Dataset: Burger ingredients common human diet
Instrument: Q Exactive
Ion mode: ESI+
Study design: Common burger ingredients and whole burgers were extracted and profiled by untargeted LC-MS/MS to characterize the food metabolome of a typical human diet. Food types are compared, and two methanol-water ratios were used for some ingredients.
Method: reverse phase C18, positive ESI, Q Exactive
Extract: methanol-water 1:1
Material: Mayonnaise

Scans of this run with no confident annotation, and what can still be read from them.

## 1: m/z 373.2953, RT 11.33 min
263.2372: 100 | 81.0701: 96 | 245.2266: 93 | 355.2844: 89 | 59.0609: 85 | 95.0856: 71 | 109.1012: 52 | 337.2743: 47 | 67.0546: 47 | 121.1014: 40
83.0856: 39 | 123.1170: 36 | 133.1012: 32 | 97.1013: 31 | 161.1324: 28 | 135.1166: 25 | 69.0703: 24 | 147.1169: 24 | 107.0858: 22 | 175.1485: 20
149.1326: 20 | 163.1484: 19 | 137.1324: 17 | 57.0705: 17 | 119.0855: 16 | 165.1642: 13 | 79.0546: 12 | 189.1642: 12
Tentatively the lipid MG 18:1;O (C21H40O5, [M+H]+). Confidence 0.67.
Peak formulas, by exact mass: 355.2844 C21H39O4+ loss of H2O; 337.2743 C21H37O3+ loss of 2 H2O; 263.2372 C18H31O+; 245.2266 C18H29+; 189.1642 C14H21+; 175.1485 C13H19+; 165.1642 C12H21+; 163.1484 C12H19+; 161.1324 C12H17+; 149.1326 C11H17+; 147.1169 C11H15+; 137.1324 C10H17+; 135.1166 C10H15+; 133.1012 C10H13+; 123.1170 C9H15+; 121.1014 C9H13+; 119.0855 C9H11+; 109.1012 C8H13+; 107.0858 C8H11+; 97.1013 C7H13+; 95.0856 C7H11+; 83.0856 C6H11+; 81.0701 C6H9+; 79.0546 C6H7+; 69.0703 C5H9+; 67.0546 C5H7+; 57.0705 C4H9+

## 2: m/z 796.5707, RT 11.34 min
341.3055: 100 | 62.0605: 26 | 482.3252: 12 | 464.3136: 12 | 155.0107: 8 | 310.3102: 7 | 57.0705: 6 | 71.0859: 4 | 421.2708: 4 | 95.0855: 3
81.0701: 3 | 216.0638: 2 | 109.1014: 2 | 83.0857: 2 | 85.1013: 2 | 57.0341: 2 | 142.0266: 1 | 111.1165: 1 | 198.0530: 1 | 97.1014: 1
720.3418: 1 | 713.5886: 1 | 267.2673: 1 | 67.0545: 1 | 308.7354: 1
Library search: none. Formula: undetermined. By mass alone: 62.0605 C2H8NO+, 57.0705 C4H9+.

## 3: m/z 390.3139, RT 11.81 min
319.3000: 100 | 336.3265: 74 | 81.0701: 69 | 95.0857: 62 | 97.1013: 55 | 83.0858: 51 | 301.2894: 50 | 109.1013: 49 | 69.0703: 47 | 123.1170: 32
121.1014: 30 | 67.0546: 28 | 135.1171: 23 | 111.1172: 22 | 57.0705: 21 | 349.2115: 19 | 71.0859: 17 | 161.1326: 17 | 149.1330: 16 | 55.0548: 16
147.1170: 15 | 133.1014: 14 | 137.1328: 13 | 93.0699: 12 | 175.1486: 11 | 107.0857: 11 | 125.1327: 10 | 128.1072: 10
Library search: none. Formula: undetermined. By mass alone: 161.1326 C12H17+, 149.1330 C11H17+, 147.1170 C11H15+, 137.1328 C10H17+, 135.1171 C10H15+, 133.1014 C10H13+, 128.1072 C7H14NO+, 125.1327 C9H17+, 123.1170 C9H15+, 121.1014 C9H13+, 111.1172 C8H15+, 109.1013 C8H13+, 107.0857 C8H11+, 97.1013 C7H13+, 95.0857 C7H11+, 93.0699 C7H9+, 83.0858 C6H11+, 81.0701 C6H9+, 71.0859 C5H11+, 69.0703 C5H9+, 67.0546 C5H7+, 57.0705 C4H9+, 55.0548 C4H7+.

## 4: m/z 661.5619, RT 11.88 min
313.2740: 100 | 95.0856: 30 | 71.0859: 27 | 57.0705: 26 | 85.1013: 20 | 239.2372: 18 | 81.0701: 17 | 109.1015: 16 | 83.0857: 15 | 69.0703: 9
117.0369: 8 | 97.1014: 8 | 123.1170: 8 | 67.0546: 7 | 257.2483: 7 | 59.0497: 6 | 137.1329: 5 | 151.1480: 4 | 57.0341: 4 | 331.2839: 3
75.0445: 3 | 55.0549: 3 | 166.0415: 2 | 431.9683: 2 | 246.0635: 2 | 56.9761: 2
Best ion formula, uncertain: C38H77O8+. Confidence 0.78.
Peak formulas, by exact mass: 313.2740 C19H37O3+; 257.2483 C16H33O2+; 239.2372 C16H31O+; 137.1329 C10H17+; 123.1170 C9H15+; 109.1015 C8H13+; 97.1014 C7H13+; 95.0856 C7H11+; 85.1013 C6H13+; 83.0857 C6H11+; 81.0701 C6H9+; 71.0859 C5H11+; 69.0703 C5H9+; 67.0546 C5H7+; 59.0497 C3H7O+; 57.0705 C4H9+
